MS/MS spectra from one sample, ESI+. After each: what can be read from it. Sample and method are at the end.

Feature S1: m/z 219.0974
56.0495 4 C3H6N+
60.0443 2
72.0807 3
74.0603 3
84.0443 100 C4H6NO+
86.0967 2
102.0549 47 C4H8NO2+
122.0075 1
130.0498 52 C5H8NO3+ (C3H7NO2 lost)
148.0604 92 C5H10NO4+ (C3H5NO lost)
155.0823 2
173.0916 2
184.0604 2
201.8241 1
219.0983 2 C8H15N2O5+ precursor
Call: [M+H]+ of C8H14N2O5; probably Alanine glutamate, CC(N)C(=O)NC(CCC(=O)O)C(=O)O or a near isomer. Estimated probability 0.82. Eluted at 11.4 min. Collision energy 50.
Ranked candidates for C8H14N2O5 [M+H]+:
Alanine glutamate, CC(N)C(=O)NC(CCC(=O)O)C(=O)O, p=82%
not listed, p=18%

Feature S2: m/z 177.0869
41.0301 15
44.0494 100 C2H6N+
76.0333 16
85.9554 16
106.0498 21 C3H8NO3+ (C3H5NO lost)
160.0770 17
Call: The ion is C6H13N2O4+. A better scan would help confirm this. Estimated probability 0.91. Eluted at 11.4 min. Collision energy 50.

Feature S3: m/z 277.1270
70.0653 19 C4H8N+
84.0808 33 C5H10N+
178.0588 100 C6H9N3NaO2+ (C5H9NO lost)
232.9139 12
277.1275 24 C11H18N4NaO3+ precursor
Call: Likely formula C11H18N4O3 ([M+Na]+, ion C11H18N4NaO3+). Class: Carboxylic acids and derivatives. Another ion of the same compound would help confirm this. Estimated probability 0.88. Eluted at 11.4 min. Collision energy 50.

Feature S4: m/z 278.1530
56.0494 44 C3H6N+
61.0106 25 C2H5S+
70.0651 15 C4H8N+
84.0807 100 C5H10N+
104.0528 28 C4H10NS+
129.1026 18 C6H13N2O+
130.0863 27 C6H12NO2+
147.1129 21 C6H15N2O2+
Call: Tentatively methionyllysine, CSCCC(N)C(=O)NC(CCCCN)C(=O)O or a related isomer (C11H23N3O3S, [M+H]+). Class: Carboxylic acids and derivatives. Estimated probability 0.66. Eluted at 11.4 min. Collision energy 50.
Ranked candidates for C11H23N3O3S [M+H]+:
methionyllysine, CSCCC(N)C(=O)NC(CCCCN)C(=O)O, p=66%
not listed, p=34%

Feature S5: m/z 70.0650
41.0385 1 C3H5+ (CH3N lost)
43.0542 1 C3H7+ (HCN lost)
68.0493 1
70.0651 100 C4H8N+ precursor
Call: The ion is C4H8N+. Possibly formed in the source. Estimated probability 0.99. Eluted at 11.5 min. Collision energy 50.

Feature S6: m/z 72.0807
53.0385 1
55.0542 100 C4H7+ (NH3 lost)
56.0495 2
57.0572 15
72.0807 94 C4H10N+ precursor
Call: The ion is C4H10N+. Possibly formed in the source. Estimated probability 1.00. Eluted at 11.5 min. Collision energy 50.

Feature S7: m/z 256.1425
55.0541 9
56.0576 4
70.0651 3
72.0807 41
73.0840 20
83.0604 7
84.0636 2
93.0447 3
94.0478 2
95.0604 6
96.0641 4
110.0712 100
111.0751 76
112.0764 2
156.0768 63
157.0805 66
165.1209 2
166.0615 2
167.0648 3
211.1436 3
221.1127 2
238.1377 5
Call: Low-mass fragments fit 110.0712 C5H8N3+, 95.0604 C5H7N2+, 83.0604 C4H7N2+, 72.0807 C4H10N+, 55.0541 C4H7+. Commonly read as 110.0712 (histidine immonium), though other structures fit. The spectrum may be mixed. Eluted at 11.5 min. Collision energy 50.

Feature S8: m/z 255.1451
55.0542 6 C4H7+
72.0807 30 C4H10N+
82.0524 1
83.0604 4 C4H7N2+
93.0448 3
95.0605 6 C5H7N2+
110.0712 100 C5H8N3+
156.0768 76 C6H10N3O2+ (C5H9NO lost)
164.1184 2
166.0610 4
209.1398 1
220.1081 1
237.1333 4
255.1446 2 C11H19N4O3+ precursor
Call: [M+H]+ of C11H18N4O3; probably valylhistidine, CC(C)C(N)C(=O)NC(Cc1cnc[nH]1)C(=O)O or a near isomer. Class: Carboxylic acids and derivatives. Estimated probability 0.73. Eluted at 11.5 min. Collision energy 50.
Ranked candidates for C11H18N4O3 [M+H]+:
valylhistidine, CC(C)C(N)C(=O)NC(Cc1cnc[nH]1)C(=O)O, p=73%
not listed, p=27%

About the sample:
MS platform: Thermo Orbitrap Exploris 240
Run type: pooled QC
Run details: material: Bacterial cells
Study: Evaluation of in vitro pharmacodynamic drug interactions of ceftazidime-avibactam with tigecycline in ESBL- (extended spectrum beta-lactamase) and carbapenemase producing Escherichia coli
